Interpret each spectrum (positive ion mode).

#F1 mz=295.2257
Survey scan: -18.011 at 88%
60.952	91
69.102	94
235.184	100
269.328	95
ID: Composition C18H31O3+; not identified further. This scan alone may not settle the call. Much of the strong signal is not assigned to this ion. RT = 5.6 min Energy setting: 35.

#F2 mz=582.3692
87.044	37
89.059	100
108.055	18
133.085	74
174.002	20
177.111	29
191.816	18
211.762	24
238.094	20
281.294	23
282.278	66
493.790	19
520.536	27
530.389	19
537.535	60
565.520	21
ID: Unknown. RT = 5.6 min Energy setting: 35.

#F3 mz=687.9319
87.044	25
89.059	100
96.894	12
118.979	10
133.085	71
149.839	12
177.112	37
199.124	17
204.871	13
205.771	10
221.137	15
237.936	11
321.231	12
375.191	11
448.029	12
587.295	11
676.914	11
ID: No confident match or formula. The spectrum may be mixed. RT = 5.6 min Energy setting: 35.

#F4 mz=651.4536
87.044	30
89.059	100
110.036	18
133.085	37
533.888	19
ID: Not annotated. The spectrum may be mixed. RT = 5.6 min Energy setting: 35.

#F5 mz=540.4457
89.059	98
133.085	68
153.150	30
182.031	29	C7H6N2O4+•
292.927	29
327.200	100	C15H27N4O4+
332.080	31
350.389	34
368.202	42
471.095	36
507.277	36
ID: Tentative composition C29H58N5O4+. The call may need more than this one scan. Estimated probability 0.59. The spectrum may be mixed. RT = 5.6 min Energy setting: 35.

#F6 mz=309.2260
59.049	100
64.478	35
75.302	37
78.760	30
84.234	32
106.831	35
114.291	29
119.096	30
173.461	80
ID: Tentative composition C15H33O6+. This scan alone may not settle the call. Much of the strong signal is not assigned to this ion. RT = 5.6 min Energy setting: 35.

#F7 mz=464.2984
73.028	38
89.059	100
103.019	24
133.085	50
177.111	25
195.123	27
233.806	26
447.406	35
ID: Not annotated. The spectrum may be mixed. RT = 5.6 min Energy setting: 35.

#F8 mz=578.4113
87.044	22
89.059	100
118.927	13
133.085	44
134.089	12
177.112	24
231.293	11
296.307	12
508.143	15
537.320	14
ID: Not annotated. The spectrum may be mixed. RT = 5.7 min Energy setting: 35.

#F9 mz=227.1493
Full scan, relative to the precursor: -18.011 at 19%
55.054	4	C4H7+
57.070	3
57.991	3
68.049	4
81.070	4	C6H9+
83.085	3
86.915	3
97.039	6	C4H5N2O+
100.112	11	C6H14N+
111.055	10	C5H7N2O+
167.117	100	C9H15N2O+ (loss of CH4N2O)
181.159	3
ID: Tentative composition C10H19N4O2+. Estimated probability 0.83. RT = 5.7 min Energy setting: 35.

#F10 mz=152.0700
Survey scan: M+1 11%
102.060	6
106.064	6	C7H8N+ (loss of CH2O2)
108.080	19	C7H10N+ (loss of CO2)
124.075	21	C7H10NO+ (loss of CO)
124.914	6
152.070	100	C8H10NO2+ precursor
ID: Ion C8H10NO2+, likely [M+H]+ of C8H9NO2; structure open. Estimated probability 0.73. RT = 5.7 min Energy setting: 35.
Possible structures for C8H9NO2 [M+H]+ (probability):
- (2,4-dimethyl-3-pyridinyl) formate, Cc1ccnc(C)c1OC=O, p=0.06
- 2,3-dimethylpyridine-4-carboxylic acid, Cc1nccc(C(=O)O)c1C, p=0.04
- 6-methyl-7,7a-dihydro-3H-1,3-benzoxazol-2-one, CC1=CC=C2NC(=O)OC2C1, p=0.04
- not listed, p=0.86

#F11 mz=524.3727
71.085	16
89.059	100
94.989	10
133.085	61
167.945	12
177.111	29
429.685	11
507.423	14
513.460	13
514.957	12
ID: Not annotated. The spectrum may be mixed. RT = 5.7 min Energy setting: 35.

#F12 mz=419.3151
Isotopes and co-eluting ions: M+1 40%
71.085	73	C5H11+
87.939	22
149.016	21
149.023	100	C8H5O3+
189.122	20
ID: Tentative composition C26H43O4+. Estimated probability 0.54. RT = 5.7 min Energy setting: 35.
Possible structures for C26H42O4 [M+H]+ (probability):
- Diisononyl phthalate, CC(C)CCCCCCOC(=O)c1ccccc1C(=O)OCCCCCCC(C)C, p=0.30
- not listed, p=0.70

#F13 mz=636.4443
87.044	46	C4H7O2+
89.059	100
105.040	14
133.085	66
163.116	17
174.195	15
177.111	33
181.234	13
189.188	15
190.209	13
220.146	15	C14H20O2+•
340.906	20
380.240	13
432.071	16
433.444	14
519.341	16
550.999	15
ID: Tentative composition C36H62NO8+. This scan alone may not settle the call. Estimated probability 0.70. The spectrum may be mixed. RT = 5.7 min Energy setting: 35.

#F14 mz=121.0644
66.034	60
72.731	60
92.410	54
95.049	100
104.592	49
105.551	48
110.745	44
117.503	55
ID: Tentative composition C8H9O+. This scan alone may not settle the call. Much of the strong signal is not assigned to this ion. The spectrum may be mixed. RT = 5.7 min Energy setting: 35.

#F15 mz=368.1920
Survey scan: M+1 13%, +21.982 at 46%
70.065	78	C4H8N+
98.060	40	C5H8NO+
115.086	100	C5H11N2O+
126.054	57	C6H8NO2+
149.107	25	C9H13N2+
155.081	30	C7H11N2O2+
169.096	41	C8H13N2O2+
172.108	36	C7H14N3O2+
197.091	58	C9H13N2O3+
213.240	23
221.863	23
223.019	22
250.967	25
254.112	33	C11H16N3O4+
264.756	26
276.234	25
ID: Ion C16H26N5O5+, likely [M+H]+ of C16H25N5O5; structure open. Estimated probability 0.76. RT = 5.7 min Energy setting: 35.
Possible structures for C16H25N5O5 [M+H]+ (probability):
- CC(NC(=O)C1CCCN1C=O)C(=O)NCC(=O)N1CCCC1C(N)=O (in silico), p=0.20
- not listed, p=0.80

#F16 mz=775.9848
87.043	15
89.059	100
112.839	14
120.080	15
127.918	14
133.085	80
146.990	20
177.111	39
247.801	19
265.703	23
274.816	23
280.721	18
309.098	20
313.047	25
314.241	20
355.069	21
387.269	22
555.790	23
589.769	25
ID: Unknown. The spectrum may be mixed. RT = 5.8 min Energy setting: 35.

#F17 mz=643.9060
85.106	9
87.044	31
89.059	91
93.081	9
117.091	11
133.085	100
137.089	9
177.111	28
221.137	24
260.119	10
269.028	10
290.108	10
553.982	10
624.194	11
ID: Unassigned. The spectrum may be mixed. RT = 5.8 min Energy setting: 35.

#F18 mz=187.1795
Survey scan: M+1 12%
55.054	10	C4H7+
60.044	5	C2H6NO+
60.080	9	C3H10N+
69.069	16	C5H9+
72.044	9	C3H6NO+
80.869	5
83.085	5	C6H11+
86.096	52	C5H12N+
88.021	16
118.967	6
119.975	14
128.106	52	C7H14NO+ (loss of C3H9N)
176.119	5
187.180	100	C10H23N2O+ precursor
ID: Ion C10H23N2O+, likely [M]+ of C10H23N2O; structure open. Estimated probability 0.74. RT = 5.8 min Energy setting: 35.
Possible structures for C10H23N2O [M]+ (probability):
- 5-acetamidopentyl(trimethyl)azanium, CC(=O)NCCCCC[N+](C)(C)C, p=0.36
- not listed, p=0.64

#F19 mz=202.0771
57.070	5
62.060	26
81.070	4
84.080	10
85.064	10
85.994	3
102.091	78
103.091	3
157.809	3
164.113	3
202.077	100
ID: No confident match or formula. The spectrum may be mixed. RT = 5.8 min Energy setting: 35.

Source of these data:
Organism or sample type: Homo sapiens
Acquired on: Obitrap ID-X Tribrid
Method: HILIC, positive ESI, metabolomics
Clinical group: deceased body donor
Time: 872 days post-mortem
Decomposition stage: Skeletonised
Material: tibial bone
Title: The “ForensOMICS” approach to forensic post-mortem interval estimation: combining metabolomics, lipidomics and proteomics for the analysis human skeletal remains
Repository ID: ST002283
